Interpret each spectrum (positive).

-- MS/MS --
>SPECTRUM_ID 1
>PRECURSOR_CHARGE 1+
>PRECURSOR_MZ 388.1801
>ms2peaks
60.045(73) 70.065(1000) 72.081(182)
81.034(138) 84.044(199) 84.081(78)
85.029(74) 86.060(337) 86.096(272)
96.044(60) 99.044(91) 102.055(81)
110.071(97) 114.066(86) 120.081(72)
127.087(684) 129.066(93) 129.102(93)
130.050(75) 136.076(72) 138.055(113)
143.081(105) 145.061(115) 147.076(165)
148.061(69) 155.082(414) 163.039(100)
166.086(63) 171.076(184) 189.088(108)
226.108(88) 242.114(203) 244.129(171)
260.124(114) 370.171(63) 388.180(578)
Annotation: By mass alone: 171.076 C7H11N2O3+, 155.082 C7H11N2O2+, 148.061 C5H10NO4+, 147.076 C5H11N2O3+, 145.061 C5H9N2O3+, 143.081 C6H11N2O2+, 138.055 C7H8NO2+, 136.076 C8H10NO+, 130.050 C5H8NO3+, 129.102 C6H13N2O+, 129.066 C5H9N2O2+, 127.087 C6H11N2O+, 120.081 C8H10N+, 114.066 C4H8N3O+, 110.071 C5H8N3+, 102.055 C4H8NO2+, 99.044 C5H7O2+, 96.044 C5H6NO+, 86.096 C5H12N+, 86.060 C4H8NO+, 85.029 C4H5O2+, 84.081 C5H10N+, 84.044 C4H6NO+, 81.034 C5H5O+, 72.081 C4H10N+, 70.065 C4H8N+, 60.045 C2H6NO+. No formula scored well. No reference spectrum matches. RT = 0.6 min

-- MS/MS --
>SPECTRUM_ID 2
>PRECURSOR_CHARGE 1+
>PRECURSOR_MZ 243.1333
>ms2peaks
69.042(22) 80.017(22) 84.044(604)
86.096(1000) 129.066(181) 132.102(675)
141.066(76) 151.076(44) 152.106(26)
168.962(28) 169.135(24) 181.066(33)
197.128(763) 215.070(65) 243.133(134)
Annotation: C11H19N2O4+; most likely C11H18N2O4 as [M+H]+. No structure assigned. RT = 3.5 min.
Peak assignments: m/z 84.044 C4H6NO+ | m/z 86.096 C5H12N+ | m/z 129.066 C5H9N2O2+ | m/z 132.102 C6H14NO2+ | m/z 141.066 C6H9N2O2+ | m/z 151.076 C9H11O2+ (C2H8N2O2 lost) | m/z 197.128 C10H17N2O2+ (CH2O2 lost) | m/z 243.133 precursor
Chance of each structure for C11H18N2O4 [M+H]+: 0.07 3-(5-butan-2-yl-3,6-dioxopiperazin-2-yl)propanoic acid, CCC(C)C1NC(=O)C(CCC(=O)O)NC1=O | 0.06 PyroglutamylIsoleucine, CCC(C)C(NC(=O)C1CCC(=O)N1)C(=O)O | 0.05 Pyroglutamylleucine, CC(C)CC(NC(=O)C1CCC(=O)N1)C(=O)O | 0.82 other

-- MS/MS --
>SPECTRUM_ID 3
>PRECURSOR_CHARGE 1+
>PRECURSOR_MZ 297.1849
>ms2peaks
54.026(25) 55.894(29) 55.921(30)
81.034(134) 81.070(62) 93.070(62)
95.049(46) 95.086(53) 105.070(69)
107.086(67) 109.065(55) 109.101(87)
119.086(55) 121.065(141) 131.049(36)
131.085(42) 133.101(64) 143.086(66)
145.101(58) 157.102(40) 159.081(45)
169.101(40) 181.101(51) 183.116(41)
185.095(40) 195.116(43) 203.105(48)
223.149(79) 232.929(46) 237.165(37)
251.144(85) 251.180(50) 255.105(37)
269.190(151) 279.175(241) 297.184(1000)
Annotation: Ion formula C20H25O2+; adduct and structure open. RT = 9.2 min.
Peak assignments: m/z 81.034 C5H5O+ | m/z 81.070 C6H9+ | m/z 93.070 C7H9+ | m/z 95.049 C6H7O+ | m/z 95.086 C7H11+ | m/z 105.070 C8H9+ | m/z 107.086 C8H11+ | m/z 109.065 C7H9O+ | m/z 109.101 C8H13+ | m/z 119.086 C9H11+ | m/z 121.065 C8H9O+ | m/z 131.049 C9H7O+ | m/z 131.085 C10H11+ | m/z 133.101 C10H13+ | m/z 143.086 C11H11+ | m/z 145.101 C11H13+ | m/z 157.102 C12H13+ | m/z 159.081 C11H11O+ | m/z 169.101 C13H13+ | m/z 181.101 C14H13+ | m/z 183.116 C14H15+ | m/z 185.095 C13H13O+ | m/z 195.116 C15H15+ | m/z 223.149 C17H19+ (C3H6O2 lost) | m/z 251.144 C18H19O+ (C2H6O lost) | m/z 251.180 C19H23+ (CH2O2 lost) | m/z 269.190 C19H25O+ (CO lost) | m/z 297.184 precursor

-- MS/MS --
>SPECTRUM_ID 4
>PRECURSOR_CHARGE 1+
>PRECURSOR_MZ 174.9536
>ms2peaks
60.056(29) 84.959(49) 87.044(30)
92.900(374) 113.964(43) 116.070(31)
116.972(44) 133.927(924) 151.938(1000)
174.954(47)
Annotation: Likely inorganic or metal-containing ion. RT = 14.4 min

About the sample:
Organism: Paenibacillus polymyxa
Acquired on: Q Exactive
Method: C18 positive mode Q Exactive
Extract: methanol-water 1:1
Material: spent coffee grounds
Treatment: inoculated with Paenibacillus
Time: 6 days
Title: Paenibacillus in spent coffee grounds
